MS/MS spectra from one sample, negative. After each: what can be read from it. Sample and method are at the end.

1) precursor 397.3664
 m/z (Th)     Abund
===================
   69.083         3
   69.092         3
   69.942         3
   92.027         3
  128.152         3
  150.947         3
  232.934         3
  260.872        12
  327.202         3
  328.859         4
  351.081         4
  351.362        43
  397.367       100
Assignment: Best ion formula, uncertain: C25H49O3-. Elutes at 264 s. Collision energy 35.
Peak formulas, by exact mass: 351.362 C24H47O- (loss of CH2O2) | 397.367 C25H49O3- precursor

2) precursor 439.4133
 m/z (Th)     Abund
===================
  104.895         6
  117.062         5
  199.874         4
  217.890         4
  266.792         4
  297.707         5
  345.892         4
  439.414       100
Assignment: Ion formula C28H55O3-; adduct and structure open. A better scan would help confirm this. Elutes at 264 s. Collision energy 35.

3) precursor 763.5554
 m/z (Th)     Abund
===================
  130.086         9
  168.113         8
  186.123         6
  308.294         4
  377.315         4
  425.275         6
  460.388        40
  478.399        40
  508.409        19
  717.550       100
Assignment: Best ion formula, uncertain: C42H75N4O8-. Elutes at 265 s. Collision energy 35.
Peak formulas, by exact mass: 130.086 C6H12NO2- | 168.113 C8H14N3O- | 186.123 C8H16N3O2- | 425.275 C21H37N4O5- | 460.388 C28H50N3O2- | 717.550 C41H73N4O6- (loss of CH2O2)

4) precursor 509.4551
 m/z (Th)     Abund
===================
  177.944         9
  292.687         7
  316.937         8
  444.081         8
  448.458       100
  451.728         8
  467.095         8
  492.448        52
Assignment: Ion formula C32H61O4-; adduct and structure open. A better scan would help confirm this. Some main peaks are unassigned, so the spectrum may be mixed. Elutes at 265 s. Collision energy 35.

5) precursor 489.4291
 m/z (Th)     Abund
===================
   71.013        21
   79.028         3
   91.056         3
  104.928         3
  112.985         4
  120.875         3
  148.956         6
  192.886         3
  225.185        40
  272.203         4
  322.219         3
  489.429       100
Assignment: Best ion formula, uncertain: C32H57O3-. A better scan would help confirm this. Elutes at 266 s. Collision energy 35.
Peak formulas, by exact mass: 71.013 C3H3O2- | 91.056 C7H7- | 225.185 C14H25O2- | 489.429 C32H57O3- precursor

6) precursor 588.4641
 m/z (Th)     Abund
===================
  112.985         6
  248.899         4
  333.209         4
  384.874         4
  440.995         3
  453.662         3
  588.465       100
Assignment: Ion formula C33H66NO5S-; adduct and structure open. A better scan would help confirm this. Elutes at 267 s. Collision energy 35.

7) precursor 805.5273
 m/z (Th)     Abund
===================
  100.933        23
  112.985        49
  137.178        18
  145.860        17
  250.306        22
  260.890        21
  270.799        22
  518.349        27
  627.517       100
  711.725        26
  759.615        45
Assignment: Best ion formula, uncertain: C41H74N4NaO10-. Another ion of the same compound would help confirm this. Some main peaks are unassigned, so the spectrum may be mixed. Elutes at 267 s. Collision energy 35.

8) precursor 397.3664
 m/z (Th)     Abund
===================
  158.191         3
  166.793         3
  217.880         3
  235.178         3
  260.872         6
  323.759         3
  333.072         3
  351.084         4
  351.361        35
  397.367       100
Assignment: Best ion formula, uncertain: C25H49O3-. Elutes at 267 s. Collision energy 35.
Peak formulas, by exact mass: 351.361 C24H47O- (loss of CH2O2) | 397.367 C25H49O3- precursor

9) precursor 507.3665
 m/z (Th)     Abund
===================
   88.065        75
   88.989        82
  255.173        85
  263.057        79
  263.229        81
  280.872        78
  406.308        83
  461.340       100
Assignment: Ion formula C30H51O6-; adduct and structure open. A better scan would help confirm this. Some main peaks are unassigned, so the spectrum may be mixed. Elutes at 268 s. Collision energy 35.

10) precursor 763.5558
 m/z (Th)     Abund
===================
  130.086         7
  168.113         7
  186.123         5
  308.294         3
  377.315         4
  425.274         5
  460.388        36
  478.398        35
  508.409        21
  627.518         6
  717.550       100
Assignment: Best ion formula, uncertain: C42H75N4O8-. Elutes at 268 s. Collision energy 35.
Peak formulas, by exact mass: 130.086 C6H12NO2- | 168.113 C8H14N3O- | 186.123 C8H16N3O2- | 425.274 C21H37N4O5- | 460.388 C28H50N3O2- | 478.398 C28H52N3O3- | 508.409 C29H54N3O4- | 717.550 C41H73N4O6- (loss of CH2O2)

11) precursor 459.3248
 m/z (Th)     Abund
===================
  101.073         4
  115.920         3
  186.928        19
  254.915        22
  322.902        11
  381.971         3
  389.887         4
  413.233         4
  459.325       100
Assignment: Best ion formula, uncertain: C32H43O2-. Another ion of the same compound would help confirm this. Elutes at 268 s. Collision energy 35.

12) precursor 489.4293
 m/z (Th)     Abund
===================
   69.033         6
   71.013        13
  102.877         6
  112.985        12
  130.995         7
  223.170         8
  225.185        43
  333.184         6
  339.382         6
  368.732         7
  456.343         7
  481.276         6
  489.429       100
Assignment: Best ion formula, uncertain: C32H57O3-. A better scan would help confirm this. Elutes at 269 s. Collision energy 35.
Peak formulas, by exact mass: 69.033 C4H5O- | 71.013 C3H3O2- | 223.170 C14H23O2- | 225.185 C14H25O2- | 489.429 C32H57O3- precursor

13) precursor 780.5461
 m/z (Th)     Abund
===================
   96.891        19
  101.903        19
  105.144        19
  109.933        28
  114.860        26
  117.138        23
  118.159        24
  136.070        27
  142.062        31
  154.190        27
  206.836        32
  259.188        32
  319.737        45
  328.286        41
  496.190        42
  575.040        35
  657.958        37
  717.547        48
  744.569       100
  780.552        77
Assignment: Losses from the precursor: HCl to 744.569. Elutes at 269 s. Collision energy 35.

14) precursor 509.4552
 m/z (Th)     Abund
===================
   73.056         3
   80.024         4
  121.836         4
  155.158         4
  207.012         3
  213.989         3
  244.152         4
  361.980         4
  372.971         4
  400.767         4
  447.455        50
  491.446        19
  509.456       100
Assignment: Best ion formula, uncertain: C32H61O4-. Elutes at 269 s. Collision energy 35.
Peak formulas, by exact mass: 447.455 C31H59O- (loss of CH2O3) | 491.446 C32H59O3- (loss of H2O) | 509.456 C32H61O4- precursor

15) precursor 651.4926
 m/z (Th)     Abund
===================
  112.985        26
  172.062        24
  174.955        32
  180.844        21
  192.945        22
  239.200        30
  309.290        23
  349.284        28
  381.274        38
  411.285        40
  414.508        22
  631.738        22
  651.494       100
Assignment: [M-H]- of C37H68N2O7; a weak lead is CC(C)CCCCCCCC=CCCC(=O)OC(CCCCCCCCCCCC(C)C)CC(=O)NCC(=O)NC(CO)C(=O)O or something close to it. Likely class: Carboxylic acids and derivatives. A better scan would help confirm this. Elutes at 270 s. Collision energy 35.
Structure candidates for C37H68N2O7 [M-H]-, most likely first: CC(C)CCCCCCCC=CCCC(=O)OC(CCCCCCCCCCCC(C)C)CC(=O)NCC(=O)NC(CO)C(=O)O: 33% | CCCCCC=CCCCCCCCC(=O)OC(CCCCCCCC)CCCCCCCC(=O)NCC(=O)NC(CO)C(=O)O: 17% | something else: 50%
Peak formulas, by exact mass: 172.062 C7H10NO4- | 239.200 C15H27O2- | 309.290 C19H37N2O- | 349.284 C21H37N2O2- | 381.274 C21H37N2O4- | 411.285 C22H39N2O5- | 651.494 C37H67N2O7- precursor

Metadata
Species: Homo sapiens
Acquired on: Obitrap ID-X Tribrid
Study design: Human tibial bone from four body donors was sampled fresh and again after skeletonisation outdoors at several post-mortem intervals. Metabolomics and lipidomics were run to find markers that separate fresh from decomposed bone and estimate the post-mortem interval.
Time: 219 days post-mortem
Clinical group: deceased body donor
Decomposition stage: Skeletonised
Method: HILIC, negative ESI, metabolomics
Material: tibial bone
Title: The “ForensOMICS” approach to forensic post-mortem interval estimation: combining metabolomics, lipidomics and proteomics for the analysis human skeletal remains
